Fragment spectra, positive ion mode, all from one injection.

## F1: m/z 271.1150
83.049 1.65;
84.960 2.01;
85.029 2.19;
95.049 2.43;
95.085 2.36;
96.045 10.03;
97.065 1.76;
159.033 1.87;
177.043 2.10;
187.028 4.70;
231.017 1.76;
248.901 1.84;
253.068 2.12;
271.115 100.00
The ion is C11H20NaO6+. A better scan would help confirm this. tR 0.5 min.

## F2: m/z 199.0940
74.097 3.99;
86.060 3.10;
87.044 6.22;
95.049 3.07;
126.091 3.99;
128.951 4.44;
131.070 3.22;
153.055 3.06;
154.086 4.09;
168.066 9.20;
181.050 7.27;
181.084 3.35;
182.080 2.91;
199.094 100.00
Precursor loses H2O to 181.084. Best ion formula, uncertain: C8H16NaO4+. A better scan would help confirm this. tR 0.5 min.

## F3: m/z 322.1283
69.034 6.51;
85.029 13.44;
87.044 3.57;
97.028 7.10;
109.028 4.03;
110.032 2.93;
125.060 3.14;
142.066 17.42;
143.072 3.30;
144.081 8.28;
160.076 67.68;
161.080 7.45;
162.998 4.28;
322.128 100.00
Precursor loses C6H10O5 to 160.076, C6H12O6 to 142.066. Assigned ions: 160.076 C10H10NO+, 144.081 C10H10N+, 142.066 C10H8N+, 85.029 C4H5O2+. Likely formula C16H19NO6 ([M+H]+, ion C16H20NO6+). Estimated probability 0.85. tR 0.5 min.

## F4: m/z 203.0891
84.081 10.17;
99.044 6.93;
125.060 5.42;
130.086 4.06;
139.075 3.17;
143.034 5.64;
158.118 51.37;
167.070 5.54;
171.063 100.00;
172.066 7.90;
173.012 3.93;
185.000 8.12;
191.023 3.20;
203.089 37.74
Precursor loses CH4O to 171.063. Small ions: 84.081 C5H10N+. tR 0.5 min.

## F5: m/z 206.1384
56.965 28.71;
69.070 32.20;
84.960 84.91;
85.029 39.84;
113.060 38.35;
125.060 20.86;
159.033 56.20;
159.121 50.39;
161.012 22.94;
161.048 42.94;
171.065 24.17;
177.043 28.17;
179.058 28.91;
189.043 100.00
Best ion formula, uncertain: C9H20NO4+. A better scan would help confirm this. Some main peaks are unassigned, so the spectrum may be mixed. tR 0.5 min.

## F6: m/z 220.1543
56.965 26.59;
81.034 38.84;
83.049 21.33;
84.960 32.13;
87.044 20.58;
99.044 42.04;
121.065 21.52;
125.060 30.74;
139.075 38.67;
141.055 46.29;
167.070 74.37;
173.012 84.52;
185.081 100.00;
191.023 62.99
Best ion formula, uncertain: C10H22NO4+. A better scan would help confirm this. Some main peaks are unassigned, so the spectrum may be mixed. tR 0.5 min.

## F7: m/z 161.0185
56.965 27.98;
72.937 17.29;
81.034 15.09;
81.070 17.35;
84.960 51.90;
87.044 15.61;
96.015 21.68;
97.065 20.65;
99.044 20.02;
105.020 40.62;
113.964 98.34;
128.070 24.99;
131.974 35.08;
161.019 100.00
Not annotated. tR 0.5 min.

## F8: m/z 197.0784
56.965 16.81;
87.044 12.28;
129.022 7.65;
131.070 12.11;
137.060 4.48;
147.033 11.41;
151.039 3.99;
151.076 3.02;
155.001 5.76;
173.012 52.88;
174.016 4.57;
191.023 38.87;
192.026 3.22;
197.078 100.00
Best ion formula, uncertain: C8H14NaO4+. A better scan would help confirm this. tR 0.5 min.

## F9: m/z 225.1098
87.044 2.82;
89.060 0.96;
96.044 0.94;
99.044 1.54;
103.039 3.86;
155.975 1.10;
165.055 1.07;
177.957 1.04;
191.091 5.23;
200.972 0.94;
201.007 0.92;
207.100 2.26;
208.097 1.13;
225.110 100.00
Precursor loses H2O to 207.100. Assigned ions: 207.100 C10H16NaO3+, 103.039 C4H7O3+, 99.044 C5H7O2+, 89.060 C4H9O2+, 87.044 C4H7O2+. Likely formula C10H18O4 ([M+Na]+, ion C10H18NaO4+). Estimated probability 0.76. tR 0.5 min.

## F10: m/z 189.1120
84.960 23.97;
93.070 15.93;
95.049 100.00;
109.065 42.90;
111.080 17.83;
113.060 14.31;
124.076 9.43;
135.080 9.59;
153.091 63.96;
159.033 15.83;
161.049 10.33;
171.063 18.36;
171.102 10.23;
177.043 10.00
Precursor loses H2O to 171.102, 2 H2O to 153.091. Fragment formulas: 153.091 C9H13O2+, 95.049 C6H7O+. Likely formula C9H16O4 ([M+H]+, ion C9H17O4+). Estimated probability 0.80. tR 0.5 min.

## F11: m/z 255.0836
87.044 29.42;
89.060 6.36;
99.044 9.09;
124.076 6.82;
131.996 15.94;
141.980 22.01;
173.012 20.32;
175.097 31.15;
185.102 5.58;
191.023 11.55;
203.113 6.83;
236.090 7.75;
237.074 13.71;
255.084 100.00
Precursor loses H2O to 237.074. Assigned ions: 237.074 C10H14NaO5+, 175.097 C8H15O4+, 99.044 C5H7O2+, 87.044 C4H7O2+. Likely formula C10H16O6 ([M+Na]+, ion C10H16NaO6+). tR 0.5 min.

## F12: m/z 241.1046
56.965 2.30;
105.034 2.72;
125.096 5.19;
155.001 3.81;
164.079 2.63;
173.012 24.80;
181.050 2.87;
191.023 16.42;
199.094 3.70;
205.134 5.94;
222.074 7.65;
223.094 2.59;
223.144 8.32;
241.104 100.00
Precursor loses H2O to 223.094, C2H2O to 199.094. The ion is C10H18NaO5+. This ion alone may not settle the call. tR 0.5 min.

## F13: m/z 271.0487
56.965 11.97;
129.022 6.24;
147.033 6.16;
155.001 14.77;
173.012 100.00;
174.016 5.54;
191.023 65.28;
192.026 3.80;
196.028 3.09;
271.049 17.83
Reads as metal adduct ion. Estimated probability 0.67. tR 0.5 min.

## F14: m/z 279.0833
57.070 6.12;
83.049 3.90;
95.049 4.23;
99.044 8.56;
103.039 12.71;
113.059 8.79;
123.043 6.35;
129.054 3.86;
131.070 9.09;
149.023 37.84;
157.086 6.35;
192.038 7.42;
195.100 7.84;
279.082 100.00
Assigned ions: 195.100 C9H16NaO3+, 149.023 C8H5O3+, 131.070 C6H11O3+, 113.059 C6H9O2+, 103.039 C4H7O3+, 99.044 C5H7O2+. Best ion formula, uncertain: C12H16NaO6+. Estimated probability 0.58. tR 0.5 min.

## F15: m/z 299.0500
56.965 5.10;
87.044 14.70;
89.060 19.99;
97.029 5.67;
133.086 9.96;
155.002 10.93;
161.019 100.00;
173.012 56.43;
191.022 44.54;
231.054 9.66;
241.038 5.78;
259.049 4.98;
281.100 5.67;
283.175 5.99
Small ions: 97.029 C5H5O2+, 89.060 C4H9O2+, 87.044 C4H7O2+. Possible markers: 89.060 (polyethylene glycol unit). tR 0.5 min.

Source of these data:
Species: Homo sapiens
Instrument: Q Exactive
Time: day 3
Material: arm skin swab
Extract: ethanol-water (9:1)
Method: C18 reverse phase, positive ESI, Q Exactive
Tags: SEED, untargeted metabolomics, fecal
